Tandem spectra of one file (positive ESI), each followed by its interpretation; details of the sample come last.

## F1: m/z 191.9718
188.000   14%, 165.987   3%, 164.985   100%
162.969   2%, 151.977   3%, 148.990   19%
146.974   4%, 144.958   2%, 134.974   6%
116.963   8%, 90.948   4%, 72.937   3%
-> Reads as inorganic or metal-containing ion. Estimated probability 0.80. Elutes at 32 s.

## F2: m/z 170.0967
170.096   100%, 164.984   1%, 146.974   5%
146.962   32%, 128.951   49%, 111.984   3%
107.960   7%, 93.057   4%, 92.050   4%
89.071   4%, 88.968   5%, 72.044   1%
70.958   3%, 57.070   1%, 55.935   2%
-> Tentative composition C12H12N+. Elutes at 33 s.

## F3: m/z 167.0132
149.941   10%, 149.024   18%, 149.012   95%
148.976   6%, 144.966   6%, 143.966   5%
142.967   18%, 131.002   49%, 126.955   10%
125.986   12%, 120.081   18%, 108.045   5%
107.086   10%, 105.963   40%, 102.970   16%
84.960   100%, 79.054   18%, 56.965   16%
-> Reads as calcium adduct ion (CaC5H7N2O2+). Estimated probability 0.65. Elutes at 33 s.

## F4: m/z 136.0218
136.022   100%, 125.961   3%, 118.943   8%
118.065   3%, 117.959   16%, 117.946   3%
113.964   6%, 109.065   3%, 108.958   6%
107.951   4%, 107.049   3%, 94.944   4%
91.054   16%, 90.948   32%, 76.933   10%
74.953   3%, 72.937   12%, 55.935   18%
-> Reads as inorganic or metal-containing ion. Estimated probability 0.80. Elutes at 33 s.

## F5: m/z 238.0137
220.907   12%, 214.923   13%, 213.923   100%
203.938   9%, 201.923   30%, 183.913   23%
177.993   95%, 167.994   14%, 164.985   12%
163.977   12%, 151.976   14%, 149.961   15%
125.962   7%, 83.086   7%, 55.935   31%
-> Reads as inorganic or metal-containing ion. Estimated probability 0.80. Elutes at 34 s.

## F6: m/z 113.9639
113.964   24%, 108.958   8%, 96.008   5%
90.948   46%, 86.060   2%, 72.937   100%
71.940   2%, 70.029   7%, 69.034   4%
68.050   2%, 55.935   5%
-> Reads as iron adduct ion (FeC2H4NO+). Estimated probability 0.97. Elutes at 35 s.

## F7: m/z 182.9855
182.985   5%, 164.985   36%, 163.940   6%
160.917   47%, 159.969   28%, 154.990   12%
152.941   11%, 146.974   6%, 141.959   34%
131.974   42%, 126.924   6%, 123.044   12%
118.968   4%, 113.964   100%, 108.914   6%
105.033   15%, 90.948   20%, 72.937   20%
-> Reads as inorganic or metal-containing ion. Estimated probability 0.65. Elutes at 36 s.

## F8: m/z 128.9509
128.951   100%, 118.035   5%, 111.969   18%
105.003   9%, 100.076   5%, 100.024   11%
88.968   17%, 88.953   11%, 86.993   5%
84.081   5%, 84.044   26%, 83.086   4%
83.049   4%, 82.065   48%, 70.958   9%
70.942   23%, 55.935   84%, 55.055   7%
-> Reads as iron adduct ion (FeC2H3NO2+). A better scan would help confirm this. Estimated probability 0.95. Elutes at 36 s.

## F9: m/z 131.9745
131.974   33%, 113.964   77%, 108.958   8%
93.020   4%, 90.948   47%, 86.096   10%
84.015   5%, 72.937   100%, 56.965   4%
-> Reads as iron adduct ion (FeC2H6NO2+). Estimated probability 0.97. Elutes at 36 s.

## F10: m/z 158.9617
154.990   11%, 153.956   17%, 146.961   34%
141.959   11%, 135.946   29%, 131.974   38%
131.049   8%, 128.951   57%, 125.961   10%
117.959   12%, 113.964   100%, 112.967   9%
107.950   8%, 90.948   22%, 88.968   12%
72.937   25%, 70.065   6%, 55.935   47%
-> Reads as inorganic or metal-containing ion. Estimated probability 0.80. Elutes at 37 s.

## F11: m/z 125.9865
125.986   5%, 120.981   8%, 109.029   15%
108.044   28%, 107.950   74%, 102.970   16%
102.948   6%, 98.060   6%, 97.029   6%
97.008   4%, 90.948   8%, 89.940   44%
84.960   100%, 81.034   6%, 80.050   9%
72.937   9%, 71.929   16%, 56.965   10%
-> Reads as inorganic or metal-containing ion. Estimated probability 0.80. Elutes at 37 s.

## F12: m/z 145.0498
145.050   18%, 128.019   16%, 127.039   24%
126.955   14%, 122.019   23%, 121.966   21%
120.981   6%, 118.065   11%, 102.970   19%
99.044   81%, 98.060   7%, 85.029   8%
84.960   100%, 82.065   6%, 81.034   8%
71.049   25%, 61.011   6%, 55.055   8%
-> Tentative composition C6H9O4+. Some main peaks are unassigned, so the spectrum may be mixed. Elutes at 37 s.

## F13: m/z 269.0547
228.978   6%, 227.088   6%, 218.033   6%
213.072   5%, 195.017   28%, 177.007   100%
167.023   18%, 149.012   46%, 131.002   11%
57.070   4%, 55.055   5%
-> Reads as metal adduct ion. Estimated probability 0.77. Elutes at 38 s.

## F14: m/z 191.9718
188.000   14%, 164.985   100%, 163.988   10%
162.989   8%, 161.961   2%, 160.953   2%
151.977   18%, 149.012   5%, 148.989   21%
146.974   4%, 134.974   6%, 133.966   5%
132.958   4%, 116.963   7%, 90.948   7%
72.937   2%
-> Reads as inorganic or metal-containing ion. Estimated probability 0.80. Elutes at 38 s.

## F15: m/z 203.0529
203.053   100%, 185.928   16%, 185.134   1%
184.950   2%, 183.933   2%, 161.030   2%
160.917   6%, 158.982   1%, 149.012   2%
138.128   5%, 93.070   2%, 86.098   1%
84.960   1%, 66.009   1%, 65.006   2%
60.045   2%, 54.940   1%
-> Reads as inorganic or metal-containing ion. A better scan would help confirm this. Estimated probability 0.78. Elutes at 38 s.

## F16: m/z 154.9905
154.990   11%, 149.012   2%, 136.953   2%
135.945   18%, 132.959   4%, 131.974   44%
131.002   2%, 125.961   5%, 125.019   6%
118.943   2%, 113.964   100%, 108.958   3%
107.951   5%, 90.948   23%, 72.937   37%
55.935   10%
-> Reads as inorganic or metal-containing ion. Estimated probability 0.80. Elutes at 38 s.

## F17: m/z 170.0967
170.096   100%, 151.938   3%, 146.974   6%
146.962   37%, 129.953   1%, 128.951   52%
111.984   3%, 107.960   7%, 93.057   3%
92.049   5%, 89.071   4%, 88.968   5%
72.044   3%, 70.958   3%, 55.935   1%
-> Tentative composition C12H12N+. Elutes at 39 s.

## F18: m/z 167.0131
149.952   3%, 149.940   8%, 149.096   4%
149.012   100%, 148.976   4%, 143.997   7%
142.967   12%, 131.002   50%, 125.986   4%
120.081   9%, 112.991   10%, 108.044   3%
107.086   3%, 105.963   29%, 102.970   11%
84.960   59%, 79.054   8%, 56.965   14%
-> Reads as calcium adduct ion (CaC5H7N2O2+). Estimated probability 0.65. Elutes at 39 s.

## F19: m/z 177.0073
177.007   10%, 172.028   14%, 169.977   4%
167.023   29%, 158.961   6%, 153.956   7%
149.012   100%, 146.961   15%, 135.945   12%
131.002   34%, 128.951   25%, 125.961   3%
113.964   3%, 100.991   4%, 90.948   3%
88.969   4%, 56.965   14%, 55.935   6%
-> Reads as metal adduct ion. Estimated probability 0.85. Elutes at 39 s.

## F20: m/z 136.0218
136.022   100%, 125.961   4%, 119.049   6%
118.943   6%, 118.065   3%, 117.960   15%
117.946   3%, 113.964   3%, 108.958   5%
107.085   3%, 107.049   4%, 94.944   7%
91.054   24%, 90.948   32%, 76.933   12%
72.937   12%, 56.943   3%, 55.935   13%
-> Reads as inorganic or metal-containing ion. Estimated probability 0.80. Elutes at 39 s.

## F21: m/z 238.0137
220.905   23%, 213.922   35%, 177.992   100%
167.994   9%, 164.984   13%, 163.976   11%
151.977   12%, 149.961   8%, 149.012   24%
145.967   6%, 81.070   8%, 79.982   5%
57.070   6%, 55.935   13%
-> Reads as inorganic or metal-containing ion. Estimated probability 0.80. Elutes at 40 s.

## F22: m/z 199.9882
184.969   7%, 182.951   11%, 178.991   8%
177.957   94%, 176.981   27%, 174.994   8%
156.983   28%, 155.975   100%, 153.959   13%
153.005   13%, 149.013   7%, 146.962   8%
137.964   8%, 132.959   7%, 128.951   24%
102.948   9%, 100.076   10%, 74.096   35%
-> Reads as inorganic or metal-containing ion. Estimated probability 0.80. Elutes at 40 s.

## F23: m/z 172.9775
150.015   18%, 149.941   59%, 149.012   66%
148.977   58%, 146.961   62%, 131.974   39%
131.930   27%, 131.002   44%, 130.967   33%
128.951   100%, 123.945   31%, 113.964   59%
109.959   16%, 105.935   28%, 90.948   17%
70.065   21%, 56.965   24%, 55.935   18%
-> Reads as inorganic or metal-containing ion. Estimated probability 0.80. Elutes at 40 s.

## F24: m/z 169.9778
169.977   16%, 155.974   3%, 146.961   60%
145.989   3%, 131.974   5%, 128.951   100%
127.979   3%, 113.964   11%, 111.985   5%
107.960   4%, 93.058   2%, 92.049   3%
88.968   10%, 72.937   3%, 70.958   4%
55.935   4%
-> Reads as inorganic or metal-containing ion. Estimated probability 0.80. Elutes at 41 s.

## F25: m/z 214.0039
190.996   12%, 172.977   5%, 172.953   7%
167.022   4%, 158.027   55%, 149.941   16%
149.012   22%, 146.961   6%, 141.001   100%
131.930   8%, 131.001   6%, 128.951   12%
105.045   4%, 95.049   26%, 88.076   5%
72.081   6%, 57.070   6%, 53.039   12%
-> Reads as inorganic or metal-containing ion. A better scan would help confirm this. Estimated probability 0.76. Elutes at 41 s.

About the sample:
Instrument: Q Exactive
Sample: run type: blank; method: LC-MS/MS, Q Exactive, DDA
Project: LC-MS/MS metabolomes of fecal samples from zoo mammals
